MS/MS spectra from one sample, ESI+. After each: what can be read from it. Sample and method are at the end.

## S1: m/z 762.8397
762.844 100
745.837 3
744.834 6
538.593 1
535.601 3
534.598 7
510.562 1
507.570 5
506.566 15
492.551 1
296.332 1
[M]+ of C52H108NO; a weak lead is hexadecyl-hydroxy-dioctadecylazanium, CCCCCCCCCCCCCCCCCC[N+](O)(CCCCCCCCCCCCCCCC)CCCCCCCCCCCCCCCCCC or something close to it. RT = 4318 s.
Peak assignments: m/z 762.844 precursor | m/z 744.834 C52H106N+ (H2O lost) | m/z 534.598 C37H76N+ | m/z 510.562 C34H72NO+ | m/z 506.566 C35H72N+ | m/z 492.551 C34H70N+ | m/z 296.332 C20H42N+
Structure candidates for C52H108NO [M]+, most likely first: hexadecyl-hydroxy-dioctadecylazanium, CCCCCCCCCCCCCCCCCC[N+](O)(CCCCCCCCCCCCCCCC)CCCCCCCCCCCCCCCCCC, p=69% | other, p=31%

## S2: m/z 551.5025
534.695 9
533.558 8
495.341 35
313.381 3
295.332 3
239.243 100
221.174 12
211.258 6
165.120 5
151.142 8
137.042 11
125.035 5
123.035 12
The ion is C35H67O4+. This scan alone may not settle the call. RT = 4319 s

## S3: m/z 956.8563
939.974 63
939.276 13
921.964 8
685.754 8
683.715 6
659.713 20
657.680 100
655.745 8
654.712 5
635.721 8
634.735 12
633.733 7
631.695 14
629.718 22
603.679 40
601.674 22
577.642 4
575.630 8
The ion is C61H114NO6+. This scan alone may not settle the call. RT = 4323 s

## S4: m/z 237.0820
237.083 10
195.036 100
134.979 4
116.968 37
Probably not a sample metabolite as such: calcium adduct ion, CaC8H21O3S+. RT = 4322 s

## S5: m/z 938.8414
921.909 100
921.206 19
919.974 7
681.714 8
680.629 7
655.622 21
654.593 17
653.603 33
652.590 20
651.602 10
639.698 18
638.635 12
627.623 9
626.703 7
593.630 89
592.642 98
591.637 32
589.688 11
Best ion formula, uncertain: C61H110NO5+. What was isolated is the M+2 isotope of that ion. RT = 4327 s

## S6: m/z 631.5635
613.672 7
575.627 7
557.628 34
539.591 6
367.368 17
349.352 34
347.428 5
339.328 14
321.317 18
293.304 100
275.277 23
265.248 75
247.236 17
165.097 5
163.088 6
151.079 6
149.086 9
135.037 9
Best ion formula, uncertain: C41H75O4+. This scan alone may not settle the call. Some main peaks are unassigned, so the spectrum may be mixed. RT = 4318 s

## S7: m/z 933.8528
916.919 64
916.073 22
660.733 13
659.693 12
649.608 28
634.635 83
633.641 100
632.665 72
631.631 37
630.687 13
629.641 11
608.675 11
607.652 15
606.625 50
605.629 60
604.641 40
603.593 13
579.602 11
Best ion formula, uncertain: C58H113N2O6+. This scan alone may not settle the call. RT = 4324 s

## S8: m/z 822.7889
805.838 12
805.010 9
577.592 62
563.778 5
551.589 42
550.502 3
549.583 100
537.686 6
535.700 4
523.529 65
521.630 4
Best ion formula, uncertain: C52H104NO5+. This scan alone may not settle the call. RT = 4328 s.
Peak assignments: m/z 577.592 C39H77O2+

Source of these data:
Organism: Homo sapiens
MS platform: LTQ Orbitrap Velos
This injection: time: 18 hours; method: lipidomics, positive mode; treatment: MERS-CoV delta35 mutant infection; material: Calu-3 2B4 cells
Title: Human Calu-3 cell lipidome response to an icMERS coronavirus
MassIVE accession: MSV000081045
